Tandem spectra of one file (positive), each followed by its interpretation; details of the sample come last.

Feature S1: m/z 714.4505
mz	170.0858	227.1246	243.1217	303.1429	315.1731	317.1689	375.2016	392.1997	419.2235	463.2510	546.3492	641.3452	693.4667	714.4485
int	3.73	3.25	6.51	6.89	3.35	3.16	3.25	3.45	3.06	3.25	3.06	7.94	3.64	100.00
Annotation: Unassigned. Retention 531 s.

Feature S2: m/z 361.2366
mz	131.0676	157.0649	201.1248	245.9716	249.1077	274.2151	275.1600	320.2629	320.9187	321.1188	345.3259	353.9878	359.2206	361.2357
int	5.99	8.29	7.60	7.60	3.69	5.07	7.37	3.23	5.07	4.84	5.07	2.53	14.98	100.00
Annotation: Best ion formula, uncertain: C22H33O4+. This scan alone may not settle the call. Retention 533 s.

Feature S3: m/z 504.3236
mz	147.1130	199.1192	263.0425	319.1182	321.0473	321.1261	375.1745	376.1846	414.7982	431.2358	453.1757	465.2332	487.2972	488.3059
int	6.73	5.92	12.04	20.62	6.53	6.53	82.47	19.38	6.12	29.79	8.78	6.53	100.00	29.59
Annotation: Best ion formula, uncertain: C31H42N3O3+. This scan alone may not settle the call. Confidence 0.71. Retention 535 s.
Assigned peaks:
  487.2972 C31H39N2O3+ (loss of NH3)
  147.1130 C6H15N2O2+

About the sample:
Source: Citrus sinensis
MS platform: maXis 4G
This injection: material: leaf; extract: ethanol (100%)
Study: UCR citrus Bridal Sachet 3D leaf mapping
